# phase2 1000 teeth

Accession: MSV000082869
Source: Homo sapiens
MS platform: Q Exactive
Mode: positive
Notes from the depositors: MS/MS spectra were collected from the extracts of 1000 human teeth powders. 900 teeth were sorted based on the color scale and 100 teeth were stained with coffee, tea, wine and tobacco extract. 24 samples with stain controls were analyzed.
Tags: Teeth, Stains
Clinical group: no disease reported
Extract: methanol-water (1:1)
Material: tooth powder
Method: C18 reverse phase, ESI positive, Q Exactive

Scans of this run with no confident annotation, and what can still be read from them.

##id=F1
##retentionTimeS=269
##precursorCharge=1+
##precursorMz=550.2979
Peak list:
1. 113.0594=100% <C6H9O2+>
2. 129.0542=14% <C6H9O3+>
3. 135.0801=22% <C9H11O+>
4. 151.0750=6% <C9H11O2+>
5. 159.0801=5% <C11H11O+>
6. 161.0957=5% <C11H13O+>
7. 177.0906=15% <C11H13O2+>
8. 179.1062=30% <C11H15O2+>
//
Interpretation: Likely formula C29H40O9 ([M+NH4]+, ion C29H44NO9+). (p = 0.75)

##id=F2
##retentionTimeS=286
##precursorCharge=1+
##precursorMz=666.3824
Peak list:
1. 113.0592=100% <C6H9O2+>
2. 135.0799=17% <C9H11O+>
3. 161.0956=6% <C11H13O+>
4. 179.1060=5% <C11H15O2+>
5. 223.1322=18% <C13H19O3+>
//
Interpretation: Likely formula C35H52O11 ([M+NH4]+, ion C35H56NO11+). Likely class: Benzene and substituted derivatives. (p = 0.85).
Structure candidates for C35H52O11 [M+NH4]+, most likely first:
C=C(C)C(=O)OCCOCCOCCOc1ccc(C(C)(C)c2ccc(OCCOCCOCCOCCOCCO)cc2)cc1 (in silico): 0.08
C=C(C)C(=O)OCCOCCOCCOCCOCCOCCOc1ccc(C(C)(C)c2ccc(OCCOCCO)cc2)cc1 (in silico): 0.05
other: 0.87

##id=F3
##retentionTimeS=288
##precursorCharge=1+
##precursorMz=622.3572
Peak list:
1. 113.0592=100% <C6H9O2+>
2. 135.0798=17% <C9H11O+>
3. 161.0955=4% <C11H13O+>
4. 179.1059=6% <C11H15O2+>
5. 223.1321=16% <C13H19O3+>
//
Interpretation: Best ion formula, uncertain: C33H52NO10+. (p = 0.65).
Structure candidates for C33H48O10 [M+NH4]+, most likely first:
C=C(C)C(=O)OCCOCCOCCOc1ccc(C(C)(C)c2ccc(OCCOCCOCCOCCO)cc2)cc1 (in silico): 0.15
other: 0.85

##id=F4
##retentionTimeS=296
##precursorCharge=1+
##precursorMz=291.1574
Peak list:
1. 113.0594=100% <C6H9O2+>
2. 135.0800=20% <C9H11O+>
3. 161.0957=6% <C11H13O+>
4. 249.1841=49%
5. 291.1579=7% <C17H23O4+ precursor>
//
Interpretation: Best ion formula, uncertain: C17H23O4+. Possibly formed in the source. (p = 0.75)

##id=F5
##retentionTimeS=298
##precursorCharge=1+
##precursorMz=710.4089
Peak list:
1. 89.0595=19% <C4H9O2+>
2. 113.0594=100% <C6H9O2+>
3. 133.0855=12% <C6H13O3+>
4. 161.0957=8% <C11H13O+>
5. 247.1322=8% <C15H19O3+>
//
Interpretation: Likely formula C37H56O12 ([M+NH4]+, ion C37H60NO12+). (p = 0.89)

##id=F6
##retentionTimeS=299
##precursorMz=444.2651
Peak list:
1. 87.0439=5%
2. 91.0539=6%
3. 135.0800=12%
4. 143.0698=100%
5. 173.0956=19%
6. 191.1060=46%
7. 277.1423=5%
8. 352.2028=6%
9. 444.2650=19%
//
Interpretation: Fragments with one fitting formula: 143.0698 C7H11O3+, 135.0800 C9H11O+, 91.0539 C7H7+. Candidate ion formulas, none certain: C26H39NO3P+, score 0.21.

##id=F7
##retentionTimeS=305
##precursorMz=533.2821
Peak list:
1. 135.0800=33% <C9H11O+>
2. 136.0834=18%
3. 143.0699=100% <C7H11O3+>
4. 144.0732=52%
5. 145.0747=22%
6. 145.0856=35% <C7H13O3+>
7. 173.0956=39% <C12H13O+>
8. 174.0990=32%
9. 209.1166=27% <C12H17O3+>
10. 210.1201=22%
//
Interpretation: Best ion formula, uncertain: C28H41N2O8+. This ion alone may not settle the call. (p = 0.53)

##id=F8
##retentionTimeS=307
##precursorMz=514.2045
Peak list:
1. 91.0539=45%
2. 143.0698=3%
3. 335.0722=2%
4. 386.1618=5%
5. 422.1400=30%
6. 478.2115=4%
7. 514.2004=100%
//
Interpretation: Fragments with one fitting formula: 143.0698 C7H11O3+, 91.0539 C7H7+.

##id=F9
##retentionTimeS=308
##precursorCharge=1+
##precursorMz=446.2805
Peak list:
1. 91.0539=34% <C7H7+>
2. 267.1497=2% <C16H24ClO+>
3. 354.2182=40% <C20H33ClNO2+>
4. 446.2804=100% <C27H41ClNO2+ precursor>
//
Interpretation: Tentatively Strepthonium A, CC(C)(C)CC(C)(C)c1ccc(OCCOCC[N+](C)(C)Cc2ccccc2)c(Cl)c1 (C27H41ClNO2, [M]+). Likely class: Benzene and substituted derivatives. (p = 0.65).
Structure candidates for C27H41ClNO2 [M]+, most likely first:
Strepthonium A, CC(C)(C)CC(C)(C)c1ccc(OCCOCC[N+](C)(C)Cc2ccccc2)c(Cl)c1: 0.65
other: 0.35

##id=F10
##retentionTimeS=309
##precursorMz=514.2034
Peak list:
1. 91.0539=41% <C7H7+>
2. 335.0718=2% <C14H16NaO8+>
3. 386.1640=10%
4. 422.1400=30% <C18H25NNaO9+>
5. 514.2020=100% <C25H33NNaO9+ precursor>
//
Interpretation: Best ion formula, uncertain: C25H33NNaO9+. This ion alone may not settle the call. (p = 0.53)

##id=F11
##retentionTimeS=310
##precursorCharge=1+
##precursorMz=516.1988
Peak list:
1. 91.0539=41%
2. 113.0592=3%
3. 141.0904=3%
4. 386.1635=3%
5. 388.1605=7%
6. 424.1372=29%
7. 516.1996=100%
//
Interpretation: Fragments with one fitting formula: 141.0904 C8H13O2+, 113.0592 C6H9O2+, 91.0539 C7H7+. Candidate ion formulas, none certain: C22H34N3O9S+, score 0.09.

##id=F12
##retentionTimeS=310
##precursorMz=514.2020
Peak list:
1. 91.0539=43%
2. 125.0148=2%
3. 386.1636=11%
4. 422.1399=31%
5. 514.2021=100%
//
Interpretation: Fragments with one fitting formula: 91.0539 C7H7+. Candidate ion formulas, none certain: C22H32N3O11+, score 0.28.

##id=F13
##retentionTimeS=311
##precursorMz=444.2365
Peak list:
1. 91.0540=63% <C7H7+>
2. 113.0594=100% <C6H9O2+>
3. 114.0628=31%
4. 115.0637=11%
5. 135.0800=25% <C9H11O+>
6. 143.0699=15% <C7H11O3+>
7. 159.0801=21% <C11H11O+>
8. 173.0956=16% <C12H13O+>
9. 177.0905=20% <C11H13O2+>
10. 352.2029=65% <C23H28O3+•>
//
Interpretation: Best ion formula, uncertain: C25H34NO6+. (p = 0.66)

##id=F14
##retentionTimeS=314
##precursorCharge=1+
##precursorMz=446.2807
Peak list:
1. 91.0540=30% <C7H7+>
2. 267.1500=2% <C16H24ClO+>
3. 354.2184=37% <C20H33ClNO2+>
4. 446.2807=100% <C27H41ClNO2+ precursor>
//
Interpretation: Tentatively Strepthonium A, CC(C)(C)CC(C)(C)c1ccc(OCCOCC[N+](C)(C)Cc2ccccc2)c(Cl)c1 (C27H41ClNO2, [M]+). (p = 0.65).
Structure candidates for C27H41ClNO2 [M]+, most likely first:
Strepthonium A, CC(C)(C)CC(C)(C)c1ccc(OCCOCC[N+](C)(C)Cc2ccccc2)c(Cl)c1: 0.65
other: 0.35

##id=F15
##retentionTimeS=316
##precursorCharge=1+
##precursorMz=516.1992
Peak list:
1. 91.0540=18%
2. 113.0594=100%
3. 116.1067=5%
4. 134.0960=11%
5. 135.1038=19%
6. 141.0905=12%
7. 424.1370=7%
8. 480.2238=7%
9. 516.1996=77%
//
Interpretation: Fragments with one fitting formula: 141.0905 C8H13O2+, 134.0960 C9H12N+, 116.1067 C6H14NO+, 113.0594 C6H9O2+, 91.0540 C7H7+.

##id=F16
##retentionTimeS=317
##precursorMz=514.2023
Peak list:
1. 91.0540=25% <C7H7+>
2. 113.0594=17% <C6H9O2+>
3. 135.0436=53% <C8H7O2+>
4. 135.1037=16% <C9H13N+•>
5. 136.0470=18%
6. 143.0698=100% <C7H11O3+>
7. 144.0732=31%
8. 173.0956=84% <C12H13O+>
9. 174.0990=57%
10. 514.2012=75% <C25H33NNaO9+ precursor>
//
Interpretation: Best ion formula, uncertain: C25H33NNaO9+. This ion alone may not settle the call. (p = 0.77)

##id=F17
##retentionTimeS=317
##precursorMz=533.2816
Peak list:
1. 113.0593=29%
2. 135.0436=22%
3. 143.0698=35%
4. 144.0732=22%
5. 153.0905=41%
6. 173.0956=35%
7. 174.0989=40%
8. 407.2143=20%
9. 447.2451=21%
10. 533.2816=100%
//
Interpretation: Fragments with one fitting formula: 143.0698 C7H11O3+, 113.0593 C6H9O2+.

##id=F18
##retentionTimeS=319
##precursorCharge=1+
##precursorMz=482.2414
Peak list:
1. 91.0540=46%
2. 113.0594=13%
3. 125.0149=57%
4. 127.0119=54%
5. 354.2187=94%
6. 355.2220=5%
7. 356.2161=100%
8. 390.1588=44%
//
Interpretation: Fragments with one fitting formula: 113.0594 C6H9O2+, 91.0540 C7H7+.

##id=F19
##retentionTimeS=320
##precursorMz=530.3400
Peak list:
1. 87.0439=8% <C4H7O2+>
2. 113.0594=95% <C6H9O2+>
3. 135.0437=19% <C8H7O2+>
4. 135.0800=8% <C9H11O+>
5. 143.0699=58% <C7H11O3+>
6. 155.1062=100% <C9H15O2+>
7. 173.0957=45% <C12H13O+>
8. 255.1696=20% <C13H23N2O3+>
9. 277.1425=11% <C16H21O4+>
10. 385.2325=31% <C19H33N2O6+>
//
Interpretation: Best ion formula, uncertain: C26H48N3O8+. This scan alone may not settle the call. (p = 0.74)

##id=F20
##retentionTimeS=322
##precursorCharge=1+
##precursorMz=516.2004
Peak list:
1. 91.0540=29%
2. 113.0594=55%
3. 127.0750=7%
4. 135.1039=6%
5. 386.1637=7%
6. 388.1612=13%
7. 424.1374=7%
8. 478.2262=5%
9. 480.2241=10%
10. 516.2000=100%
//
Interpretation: Precursor loses HCl to 480.2241. Fragments with one fitting formula: 127.0750 C7H11O2+, 113.0594 C6H9O2+, 91.0540 C7H7+.

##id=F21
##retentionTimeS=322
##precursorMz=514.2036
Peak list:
1. 91.0540=35% <C7H7+>
2. 113.0594=79% <C6H9O2+>
3. 135.1039=8%
4. 155.1064=10% <C9H15O2+>
5. 169.0411=5%
6. 213.0672=7%
7. 386.1642=23%
8. 422.1402=8% <C18H25NNaO9+>
9. 478.2263=16%
10. 514.2025=100% <C25H33NNaO9+ precursor>
//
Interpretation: Best ion formula, uncertain: C25H33NNaO9+. This ion alone may not settle the call. (p = 0.89)

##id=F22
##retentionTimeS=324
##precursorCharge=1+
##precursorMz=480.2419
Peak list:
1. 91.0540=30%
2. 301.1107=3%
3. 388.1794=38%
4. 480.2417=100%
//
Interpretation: Fragments with one fitting formula: 91.0540 C7H7+. Candidate ion formulas, none certain: C25H38NO6S+, score 0.09.

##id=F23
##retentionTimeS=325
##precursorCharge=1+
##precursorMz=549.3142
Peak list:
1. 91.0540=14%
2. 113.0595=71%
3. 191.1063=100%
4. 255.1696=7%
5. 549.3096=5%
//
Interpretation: Fragments with one fitting formula: 113.0595 C6H9O2+, 91.0540 C7H7+. Candidate ion formulas, none certain: C29H45N2O8+, score 0.41.

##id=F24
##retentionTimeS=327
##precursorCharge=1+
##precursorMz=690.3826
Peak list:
1. 89.0596=17%
2. 113.0595=100% <C6H9O2+>
3. 133.0856=12%
4. 135.0801=7% <C9H11O+>
5. 161.0958=15% <C11H13O+>
6. 249.1480=5% <C15H21O3+>
7. 291.1582=27% <C17H23O4+>
//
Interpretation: [M+NH4]+ of C37H52O11; a weak lead is C=C(C)C(=O)OCCOCCOCCOCCOc1ccc(C(C)(C)c2ccc(OCCOCCOCCOC(=O)C(=C)C)cc2)cc1 or something close to it. (p = 0.52).
Structure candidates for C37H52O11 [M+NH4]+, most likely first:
C=C(C)C(=O)OCCOCCOCCOCCOc1ccc(C(C)(C)c2ccc(OCCOCCOCCOC(=O)C(=C)C)cc2)cc1: 0.31
other: 0.69

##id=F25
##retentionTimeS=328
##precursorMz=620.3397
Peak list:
1. 87.0440=75% <C4H7O2+>
2. 113.0594=100% <C6H9O2+>
3. 135.0801=8% <C9H11O+>
4. 155.1062=8% <C9H15O2+>
5. 161.0958=10% <C11H13O+>
6. 291.1581=17% <C17H23O4+>
7. 309.1685=13% <C17H25O5+>
8. 335.1843=14% <C19H27O5+>
//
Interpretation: Likely formula C33H46O10 ([M+NH4]+, ion C33H50NO10+). (p = 0.82)

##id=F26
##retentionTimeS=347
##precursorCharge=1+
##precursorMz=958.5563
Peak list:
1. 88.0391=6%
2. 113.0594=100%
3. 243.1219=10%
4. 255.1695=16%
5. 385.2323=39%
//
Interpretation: Fragments with one fitting formula: 113.0594 C6H9O2+, 88.0391 C3H6NO2+.

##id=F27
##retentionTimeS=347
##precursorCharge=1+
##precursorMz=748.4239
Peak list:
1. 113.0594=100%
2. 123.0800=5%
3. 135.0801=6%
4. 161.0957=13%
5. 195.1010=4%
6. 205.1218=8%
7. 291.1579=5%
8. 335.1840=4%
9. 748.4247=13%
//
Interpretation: Candidate ion formulas, none certain: C40H62NO12+, score 0.61. Assuming C40H62NO12+: main product ions: 335.1840 C19H27O5+, 291.1579 C17H23O4+, 205.1218 C13H17O2+, 195.1010 C11H15O3+, 161.0957 C11H13O+, 135.0801 C9H11O+, 123.0800 C8H11O+, 113.0594 C6H9O2+.

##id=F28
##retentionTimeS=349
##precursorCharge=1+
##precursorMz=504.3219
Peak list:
1. 263.0457=21% <C13H12O4P+>
2. 319.1082=42% <C17H20O4P+>
3. 375.1708=100% <C21H28O4P+>
4. 431.2331=46% <C25H36O4P+>
5. 487.2954=27% <C29H44O4P+>
//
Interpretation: Tentatively CC(C)(C)c1cc2c(c(C(C)(C)C)c1)OP(=O)(O)Oc1c(cc(C(C)(C)C)cc1C(C)(C)C)C2 (C29H43O4P, [M+NH4]+). (p = 0.63).
Structure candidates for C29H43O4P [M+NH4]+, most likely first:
CC(C)(C)c1cc2c(c(C(C)(C)C)c1)OP(=O)(O)Oc1c(cc(C(C)(C)C)cc1C(C)(C)C)C2: 0.63
other: 0.37

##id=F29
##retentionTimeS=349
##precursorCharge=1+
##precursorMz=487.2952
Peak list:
1. 263.0457=41% <C13H12O4P+>
2. 319.1081=51% <C17H20O4P+>
3. 375.1707=100% <C21H28O4P+>
4. 431.2329=20% <C25H36O4P+>
//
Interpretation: Tentatively CC(C)(C)c1cc2c(c(C(C)(C)C)c1)OP(=O)(O)Oc1c(cc(C(C)(C)C)cc1C(C)(C)C)C2 (C29H43O4P, [M+H]+). (p = 0.54).
Structure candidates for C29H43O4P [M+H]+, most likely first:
CC(C)(C)c1cc2c(c(C(C)(C)C)c1)OP(=O)(O)Oc1c(cc(C(C)(C)C)cc1C(C)(C)C)C2: 0.54
CC(C)(C)c1ccc2c(C(C)(C)C)c1Cc1c(C(C)(C)C)ccc(c1C(C)(C)C)OP(=O)(O)O2: 0.04
COP1(=O)Oc2c(cc(C(C)(C)C)cc2C(C)(C)C)-c2cc(C(C)(C)C)cc(C(C)(C)C)c2O1: 0.04
CC(C)(C)c1cc2c(c(C(C)(C)C)c1)Cc1c(cc(C(C)(C)C)cc1C(C)(C)C)OP(=O)(O)O2: 0.04
other: 0.34

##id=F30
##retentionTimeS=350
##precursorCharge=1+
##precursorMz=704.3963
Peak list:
1. 113.0594=100% <C6H9O2+>
2. 135.0799=5% <C9H11O+>
3. 161.0957=9% <C11H13O+>
4. 184.0728=12% <C9H12O4+•>
5. 205.1218=6% <C13H17O2+>
6. 291.1583=5% <C17H23O4+>
7. 335.1841=4% <C19H27O5+>
8. 704.3988=11% <C38H58NO11+ precursor>
//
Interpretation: Likely formula C38H54O11 ([M+NH4]+, ion C38H58NO11+). This scan alone may not settle the call. (p = 0.84)

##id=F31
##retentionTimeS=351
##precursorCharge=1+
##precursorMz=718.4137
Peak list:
1. 88.0755=8% <C4H10NO+>
2. 99.0438=11% <C5H7O2+>
3. 113.0594=100% <C6H9O2+>
4. 113.0957=15% <C7H13O+>
5. 135.0797=7% <C9H11O+>
6. 161.0961=7% <C11H13O+>
7. 185.1171=9% <C10H17O3+>
8. 291.1585=8% <C17H23O4+>
9. 335.1838=6% <C19H27O5+>
10. 718.4147=18% <C39H60NO11+ precursor>
//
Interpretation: Best ion formula, uncertain: C39H60NO11+. (p = 0.51)

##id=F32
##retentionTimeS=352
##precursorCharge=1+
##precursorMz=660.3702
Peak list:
1. 113.0594=100% <C6H9O2+>
2. 135.0800=4% <C9H11O+>
3. 161.0957=6% <C11H13O+>
4. 205.1217=5% <C13H17O2+>
5. 291.1578=13% <C17H23O4+>
6. 335.1837=6% <C19H27O5+>
7. 660.3727=13% <C36H54NO10+ precursor>
//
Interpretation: Best ion formula, uncertain: C36H54NO10+. This scan alone may not settle the call. (p = 0.78)

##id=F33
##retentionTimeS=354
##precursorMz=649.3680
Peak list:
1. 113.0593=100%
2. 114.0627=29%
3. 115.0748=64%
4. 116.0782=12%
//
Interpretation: Fragments with one fitting formula: 115.0748 C6H11O2+, 113.0593 C6H9O2+. Candidate ion formulas, none certain: C34H53N2O10+, score 0.10.

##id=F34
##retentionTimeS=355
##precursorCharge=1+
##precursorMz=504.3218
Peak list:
1. 263.0456=20% <C13H12O4P+>
2. 319.1081=42% <C17H20O4P+>
3. 375.1708=100% <C21H28O4P+>
4. 431.2330=44% <C25H36O4P+>
5. 487.2954=25% <C29H44O4P+>
//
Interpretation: Tentatively CC(C)(C)c1cc2c(c(C(C)(C)C)c1)OP(=O)(O)Oc1c(cc(C(C)(C)C)cc1C(C)(C)C)C2 (C29H43O4P, [M+NH4]+). (p = 0.63).
Structure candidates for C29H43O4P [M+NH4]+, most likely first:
CC(C)(C)c1cc2c(c(C(C)(C)C)c1)OP(=O)(O)Oc1c(cc(C(C)(C)C)cc1C(C)(C)C)C2: 0.63
other: 0.37
